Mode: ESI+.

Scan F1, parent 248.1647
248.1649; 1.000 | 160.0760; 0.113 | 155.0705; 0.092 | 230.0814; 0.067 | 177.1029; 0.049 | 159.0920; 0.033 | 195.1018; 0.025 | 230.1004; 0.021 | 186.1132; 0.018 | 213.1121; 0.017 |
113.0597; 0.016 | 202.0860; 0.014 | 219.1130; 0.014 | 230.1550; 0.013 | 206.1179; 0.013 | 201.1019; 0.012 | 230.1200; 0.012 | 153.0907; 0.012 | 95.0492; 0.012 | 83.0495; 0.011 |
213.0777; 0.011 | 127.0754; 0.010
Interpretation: Tentative composition C15H22NO2+. Retention 2.3 min.

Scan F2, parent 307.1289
307.1296; 1.000 = precursor | 289.1183; 0.287 = C15H17N2O4+ (loss of H2O) | 243.1707; 0.226 | 84.0810; 0.224 = C5H10N+ | 215.1392; 0.175 | 245.1286; 0.098 = C14H17N2O2+ (loss of CH2O3) | 275.1028; 0.097 = C14H15N2O4+ (loss of CH4O) | 247.1081; 0.093 = C13H15N2O3+ (loss of C2H4O2) | 289.1545; 0.084 | 271.1076; 0.078 = C15H15N2O3+ (loss of 2 H2O) |
261.1248; 0.078 | 262.1087; 0.049 | 290.1028; 0.044 = C15H16NO5+ (loss of NH3) | 84.0446; 0.043 = C4H6NO+ | 263.1396; 0.041 = C14H19N2O3+ (loss of CO2) | 88.0759; 0.039 = C4H10NO+ | 169.1336; 0.036 | 243.1125; 0.034 = C14H15N2O2+ (loss of CH2O2 + H2O) | 229.0988; 0.032 | 289.0818; 0.029 |
246.1134; 0.027 = C14H16NO3+ (loss of CH3NO2) | 290.1463; 0.024
Interpretation: Tentative composition C15H19N2O5+. Retention 2.3 min.

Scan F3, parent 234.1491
234.1493; 1.000 = precursor | 150.0776; 0.042 | 87.0442; 0.042 = C4H7O2+ (loss of C10H13N) | 217.1083; 0.039 | 199.0972; 0.035 | 216.1029; 0.022 | 111.0441; 0.019 = C6H7O2+ (loss of C8H13N) | 155.0705; 0.018 | 144.0657; 0.017 | 152.0710; 0.017 = C8H10NO2+ (loss of C6H10) |
173.0815; 0.017 | 216.1398; 0.017 | 216.1225; 0.015 | 110.0603; 0.013 = C6H8NO+ (loss of C8H12O) | 184.0970; 0.013 | 188.1077; 0.013 = C12H14NO+ (loss of C2H6O) | 97.0648; 0.012 = C6H9O+ (loss of C8H11NO) | 181.0865; 0.012 | 156.1020; 0.011 = C8H14NO2+ (loss of C6H6) | 111.0805; 0.011 = C7H11O+ (loss of C7H9NO) |
188.1428; 0.011 = C13H18N+ (loss of CH2O2) | 109.0651; 0.011 = C7H9O+ (loss of C7H11NO)
Interpretation: Tentative composition C14H20NO2+. Retention 2.4 min.

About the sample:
Source given for the study: Ocean Environmental Samples
Acquired on: Q Exactive
Study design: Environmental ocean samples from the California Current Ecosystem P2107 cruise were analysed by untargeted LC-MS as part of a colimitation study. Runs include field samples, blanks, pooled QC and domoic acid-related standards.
This injection: method: Q Exactive
Project: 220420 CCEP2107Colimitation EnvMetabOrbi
Tags: Ocean
